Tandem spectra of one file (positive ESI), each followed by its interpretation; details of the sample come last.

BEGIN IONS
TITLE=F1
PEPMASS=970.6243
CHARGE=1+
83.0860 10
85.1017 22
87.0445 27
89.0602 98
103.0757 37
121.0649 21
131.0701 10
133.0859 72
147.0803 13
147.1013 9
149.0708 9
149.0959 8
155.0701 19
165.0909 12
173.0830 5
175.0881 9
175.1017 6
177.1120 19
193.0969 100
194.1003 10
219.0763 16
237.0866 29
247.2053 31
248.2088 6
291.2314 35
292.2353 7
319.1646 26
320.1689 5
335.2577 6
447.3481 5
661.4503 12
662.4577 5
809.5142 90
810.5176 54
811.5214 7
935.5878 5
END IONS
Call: Fragments with one fitting formula: 89.0602 C4H9O2+, 87.0445 C4H7O2+, 85.1017 C6H13+, 83.0860 C6H11+. Formula: undetermined. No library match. Eluted at 449 s.

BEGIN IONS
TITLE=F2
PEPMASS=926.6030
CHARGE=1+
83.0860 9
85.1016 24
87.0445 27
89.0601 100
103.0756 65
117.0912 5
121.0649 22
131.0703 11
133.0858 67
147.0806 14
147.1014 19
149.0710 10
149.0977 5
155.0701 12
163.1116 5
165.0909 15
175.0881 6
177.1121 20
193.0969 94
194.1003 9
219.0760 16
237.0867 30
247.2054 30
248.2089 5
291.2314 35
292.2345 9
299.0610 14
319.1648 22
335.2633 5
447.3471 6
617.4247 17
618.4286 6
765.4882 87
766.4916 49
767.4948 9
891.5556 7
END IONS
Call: Fragments with one fitting formula: 89.0601 C4H9O2+, 87.0445 C4H7O2+, 85.1016 C6H13+, 83.0860 C6H11+. Formula: undetermined. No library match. Eluted at 450 s.

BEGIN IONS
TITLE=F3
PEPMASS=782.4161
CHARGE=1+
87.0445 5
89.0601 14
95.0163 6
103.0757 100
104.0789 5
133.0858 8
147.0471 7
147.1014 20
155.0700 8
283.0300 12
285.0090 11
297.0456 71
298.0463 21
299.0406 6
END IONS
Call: Fragments with one fitting formula: 89.0601 C4H9O2+, 87.0445 C4H7O2+. Formula: undetermined. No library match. Eluted at 451 s.

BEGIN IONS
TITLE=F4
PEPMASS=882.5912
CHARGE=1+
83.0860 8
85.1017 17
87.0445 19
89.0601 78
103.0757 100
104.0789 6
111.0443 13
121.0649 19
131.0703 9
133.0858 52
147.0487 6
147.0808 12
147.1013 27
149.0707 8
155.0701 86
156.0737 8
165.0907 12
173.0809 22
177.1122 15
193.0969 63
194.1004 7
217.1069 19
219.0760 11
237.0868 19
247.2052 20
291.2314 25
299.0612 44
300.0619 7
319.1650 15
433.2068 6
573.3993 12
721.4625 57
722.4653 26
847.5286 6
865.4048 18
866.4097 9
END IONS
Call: Fragments with one fitting formula: 89.0601 C4H9O2+, 87.0445 C4H7O2+, 85.1017 C6H13+, 83.0860 C6H11+. Formula: undetermined. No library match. Eluted at 451 s.

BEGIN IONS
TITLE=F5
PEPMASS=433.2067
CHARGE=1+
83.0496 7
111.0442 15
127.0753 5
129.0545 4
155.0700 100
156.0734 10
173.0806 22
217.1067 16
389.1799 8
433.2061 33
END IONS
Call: [M+H]+ of C20H32O10; best candidate, uncertain: 1,4,7,14,17,20-hexaoxacyclohexacosane-8,13,21,26-tetrone, O=C1CCCCC(=O)OCCOCCOC(=O)CCCCC(=O)OCCOCCO1. Eluted at 452 s.
Annotated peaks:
  433.2061 = precursor
  389.1799 = C18H29O9+ (loss of C2H4O)
  217.1067 = C10H17O5+
  173.0806 = C8H13O4+
  129.0545 = C6H9O3+
  127.0753 = C7H11O2+
  111.0442 = C6H7O2+
  83.0496 = C5H7O+
Ranked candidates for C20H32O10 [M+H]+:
  67% 1,4,7,14,17,20-hexaoxacyclohexacosane-8,13,21,26-tetrone, O=C1CCCCC(=O)OCCOCCOC(=O)CCCCC(=O)OCCOCCO1
  33% none of these

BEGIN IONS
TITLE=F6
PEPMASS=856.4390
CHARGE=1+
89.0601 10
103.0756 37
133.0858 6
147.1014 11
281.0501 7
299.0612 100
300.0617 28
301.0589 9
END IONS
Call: Reads as siloxane background ion. Eluted at 452 s.

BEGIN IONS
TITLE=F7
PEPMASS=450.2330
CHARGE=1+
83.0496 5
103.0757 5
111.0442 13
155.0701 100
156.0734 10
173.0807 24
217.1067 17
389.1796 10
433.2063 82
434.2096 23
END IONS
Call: [M+NH4]+ of C20H32O10, probably 1,4,7,14,17,20-hexaoxacyclohexacosane-8,13,21,26-tetrone, O=C1CCCCC(=O)OCCOCCOC(=O)CCCCC(=O)OCCOCCO1. Class: Carboxylic acids and derivatives. Eluted at 453 s.
Annotated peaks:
  433.2063 = C20H33O10+ (loss of NH3)
  389.1796 = C18H29O9+ (loss of C2H7NO)
  217.1067 = C10H17O5+
  173.0807 = C8H13O4+
  111.0442 = C6H7O2+
  103.0757 = C5H11O2+
  83.0496 = C5H7O+
Ranked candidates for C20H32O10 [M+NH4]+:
  74% 1,4,7,14,17,20-hexaoxacyclohexacosane-8,13,21,26-tetrone, O=C1CCCCC(=O)OCCOCCOC(=O)CCCCC(=O)OCCOCCO1
  26% none of these

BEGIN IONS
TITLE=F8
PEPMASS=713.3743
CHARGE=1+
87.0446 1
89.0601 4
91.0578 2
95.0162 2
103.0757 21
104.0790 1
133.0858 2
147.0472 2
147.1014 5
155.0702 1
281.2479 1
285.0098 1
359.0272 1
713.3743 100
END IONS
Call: Fragments with one fitting formula: 89.0601 C4H9O2+, 87.0446 C4H7O2+. Formula: undetermined. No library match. Eluted at 454 s.

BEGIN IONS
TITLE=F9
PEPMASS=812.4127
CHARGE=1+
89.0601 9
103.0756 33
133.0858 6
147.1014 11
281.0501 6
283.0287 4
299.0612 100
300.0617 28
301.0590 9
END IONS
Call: Reads as siloxane background ion. Eluted at 455 s.

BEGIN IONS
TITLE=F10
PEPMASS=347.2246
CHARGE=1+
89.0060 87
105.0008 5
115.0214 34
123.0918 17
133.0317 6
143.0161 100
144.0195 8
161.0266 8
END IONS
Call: [M+H]+ of C18H34O4S; a weak lead is 3-(3-dodecoxy-3-oxopropyl)sulfanylpropanoic acid, CCCCCCCCCCCCOC(=O)CCSCCC(=O)O or something close to it. Eluted at 456 s.
Annotated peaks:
  161.0266 = C6H9O3S+
  143.0161 = C6H7O2S+
  133.0317 = C5H9O2S+
  115.0214 = C5H7OS+
  105.0008 = C3H5O2S+
  89.0060 = C3H5OS+
Ranked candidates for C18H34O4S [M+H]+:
  61% 3-(3-dodecoxy-3-oxopropyl)sulfanylpropanoic acid, CCCCCCCCCCCCOC(=O)CCSCCC(=O)O
  39% none of these

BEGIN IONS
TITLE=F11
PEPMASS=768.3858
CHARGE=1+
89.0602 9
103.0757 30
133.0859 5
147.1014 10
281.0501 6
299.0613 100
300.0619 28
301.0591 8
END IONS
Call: Reads as siloxane background ion. Eluted at 457 s.

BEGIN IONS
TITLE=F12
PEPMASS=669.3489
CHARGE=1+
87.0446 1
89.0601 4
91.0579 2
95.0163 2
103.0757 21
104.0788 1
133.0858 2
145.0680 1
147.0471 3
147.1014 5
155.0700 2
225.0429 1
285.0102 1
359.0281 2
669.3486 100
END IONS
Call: Best ion formula, uncertain: C29H58KO14+. Eluted at 458 s.
Annotated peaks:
  669.3486 = precursor
  147.1014 = C7H15O3+
  133.0858 = C6H13O3+
  103.0757 = C5H11O2+
  89.0601 = C4H9O2+
  87.0446 = C4H7O2+
Ranked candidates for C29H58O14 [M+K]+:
  7% COCCOCCOCCOCCOCCOCCOCCOCCOCCOCCOCCOCC(=O)OC(C)(C)C
  7% C=COCCOCCOCCOCCOCCOCCOCCOCCOCCOCCOCCOCCOCCOC
  3% COCCOCCOCCOCCOCCOCCOCCOCCOCCOCCOCCOCCOC(=O)C(C)C
  83% none of these

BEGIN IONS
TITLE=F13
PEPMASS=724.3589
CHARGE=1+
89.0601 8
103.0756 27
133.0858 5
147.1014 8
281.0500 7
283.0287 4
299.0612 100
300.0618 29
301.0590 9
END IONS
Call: Reads as siloxane background ion. Eluted at 460 s.

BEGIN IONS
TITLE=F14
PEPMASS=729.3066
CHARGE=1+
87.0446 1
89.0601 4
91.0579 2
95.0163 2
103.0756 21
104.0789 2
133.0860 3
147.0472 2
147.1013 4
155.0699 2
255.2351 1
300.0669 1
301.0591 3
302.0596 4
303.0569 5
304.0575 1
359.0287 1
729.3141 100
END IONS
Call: Fragments with one fitting formula: 89.0601 C4H9O2+, 87.0446 C4H7O2+. Formula: undetermined. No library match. Eluted at 461 s.

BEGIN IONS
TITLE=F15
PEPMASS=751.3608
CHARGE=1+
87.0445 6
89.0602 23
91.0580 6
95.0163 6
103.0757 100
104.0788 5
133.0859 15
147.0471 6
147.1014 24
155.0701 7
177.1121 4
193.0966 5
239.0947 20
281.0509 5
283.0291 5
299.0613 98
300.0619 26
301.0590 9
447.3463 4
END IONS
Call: Fragments with one fitting formula: 89.0602 C4H9O2+, 87.0445 C4H7O2+. Formula: undetermined. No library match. Eluted at 462 s.

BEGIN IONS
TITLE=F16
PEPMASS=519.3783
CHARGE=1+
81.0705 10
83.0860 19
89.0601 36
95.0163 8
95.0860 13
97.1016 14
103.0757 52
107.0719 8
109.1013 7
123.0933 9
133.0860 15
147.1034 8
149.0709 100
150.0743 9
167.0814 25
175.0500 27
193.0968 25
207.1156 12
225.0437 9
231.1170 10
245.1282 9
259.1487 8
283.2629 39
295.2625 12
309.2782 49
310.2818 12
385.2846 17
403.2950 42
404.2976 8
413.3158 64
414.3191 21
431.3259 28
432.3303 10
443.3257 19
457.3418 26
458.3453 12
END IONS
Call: Best ion formula, uncertain: C30H51N2O5+. This spectrum alone may not be enough to confirm it. Eluted at 467 s.
Annotated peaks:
  457.3418 = C28H45N2O3+ (loss of C2H6O2)
  443.3257 = C27H43N2O3+ (loss of C3H8O2)
  431.3259 = C26H43N2O3+ (loss of C4H8O2)
  413.3158 = C26H41N2O2+
  403.2950 = C24H39N2O3+
  385.2846 = C24H37N2O2+
  309.2782 = C20H37O2+
  295.2625 = C19H35O2+
  283.2629 = C18H35O2+
  259.1487 = C20H19+
  245.1282 = C14H17N2O2+
  231.1170 = C18H15+
  207.1156 = C16H15+
  193.0968 = C10H13N2O2+
  175.0500 = C9H7N2O2+
  167.0814 = C8H11N2O2+
  149.0709 = C8H9N2O+
  147.1034 = C7H15O3+
  123.0933 = C7H11N2+
  109.1013 = C8H13+
  107.0719 = C4H11O3+
  103.0757 = C5H11O2+
  97.1016 = C7H13+
  95.0860 = C7H11+
  83.0860 = C6H11+
  81.0705 = C6H9+

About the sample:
Species: Homo sapiens
Instrument: Q Exactive
Preparation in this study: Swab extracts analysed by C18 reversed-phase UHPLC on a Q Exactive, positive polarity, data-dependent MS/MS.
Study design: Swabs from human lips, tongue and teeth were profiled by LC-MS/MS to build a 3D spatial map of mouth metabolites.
Method: C18 RP-UHPLC, Q Exactive, positive mode
Material: mouth swab
Data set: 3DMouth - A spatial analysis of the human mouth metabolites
Keywords: Human, Swab, Mouth, Teeth
